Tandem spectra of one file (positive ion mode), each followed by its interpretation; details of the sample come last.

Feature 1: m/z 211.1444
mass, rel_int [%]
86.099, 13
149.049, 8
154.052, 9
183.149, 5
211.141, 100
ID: The ion is C11H19N2O2+. A better scan would help confirm this. RT = 388 s

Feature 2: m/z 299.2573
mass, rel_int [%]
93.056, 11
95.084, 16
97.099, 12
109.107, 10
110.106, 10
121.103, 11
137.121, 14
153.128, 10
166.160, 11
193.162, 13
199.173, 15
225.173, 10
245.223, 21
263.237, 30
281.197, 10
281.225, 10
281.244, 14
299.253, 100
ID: Neutral losses: 2 H2O to 263.237. RT = 391 s

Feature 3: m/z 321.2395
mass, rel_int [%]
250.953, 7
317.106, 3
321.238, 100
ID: Best ion formula, uncertain: C20H33O3+. A better scan would help confirm this. RT = 400 s

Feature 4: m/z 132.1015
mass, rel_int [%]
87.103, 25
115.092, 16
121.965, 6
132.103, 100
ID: Best ion formula, uncertain: C6H14NO2+. RT = 403 s

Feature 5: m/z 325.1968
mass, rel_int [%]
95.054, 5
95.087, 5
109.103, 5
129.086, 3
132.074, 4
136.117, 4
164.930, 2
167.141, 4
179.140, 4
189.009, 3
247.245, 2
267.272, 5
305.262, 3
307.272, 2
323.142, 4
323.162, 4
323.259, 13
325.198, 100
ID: The ion is C16H30NaO5+. Another ion of the same compound would help confirm this. RT = 405 s

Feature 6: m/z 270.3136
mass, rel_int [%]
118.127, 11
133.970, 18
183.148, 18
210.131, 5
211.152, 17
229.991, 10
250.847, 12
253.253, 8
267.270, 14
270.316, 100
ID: Best ion formula, uncertain: C18H40N+. A better scan would help confirm this. RT = 407 s

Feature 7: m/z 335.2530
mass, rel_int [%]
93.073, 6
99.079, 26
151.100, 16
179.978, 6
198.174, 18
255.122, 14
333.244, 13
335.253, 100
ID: Best ion formula, uncertain: C19H36NaO3+. Another ion of the same compound would help confirm this. RT = 409 s

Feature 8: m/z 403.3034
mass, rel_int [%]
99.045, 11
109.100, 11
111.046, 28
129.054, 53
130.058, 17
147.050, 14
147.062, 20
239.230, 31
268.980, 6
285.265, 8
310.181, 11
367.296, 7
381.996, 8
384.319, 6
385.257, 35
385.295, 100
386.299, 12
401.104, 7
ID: Best ion formula, uncertain: C22H43O6+. RT = 411 s.
Fragment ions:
- 385.295: C22H41O5+ (H2O lost)
- 129.054: C6H9O3+
- 109.100: C8H13+
- 99.045: C5H7O2+
Possible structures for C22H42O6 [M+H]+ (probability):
- Span 40, CCCCCCCCCCCCCCCC(=O)OCC(O)C1OCC(O)C1O, p=10%
- CCCCCCCCCCCC(=O)OC(CO)C1OCC(O)C1OCCCC, p=4%
- bis(2-ethyl-5-hydroxyhexyl) hexanedioate, CCC(CCC(C)O)COC(=O)CCCCC(=O)OCC(CC)CCC(C)O, p=4%
- other, p=82%

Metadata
Organism: Staphylococcus epidermidis
Instrument: maXis
Study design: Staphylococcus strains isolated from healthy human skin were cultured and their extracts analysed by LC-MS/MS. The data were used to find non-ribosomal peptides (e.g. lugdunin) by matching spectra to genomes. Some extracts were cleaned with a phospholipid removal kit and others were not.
Material: bacterial culture supernatant extract
Setting: healthy human skin isolate
Medium: Tryptic Soy Broth
Extract: methanol
Data set: Staphylococcus healthy skin isolates
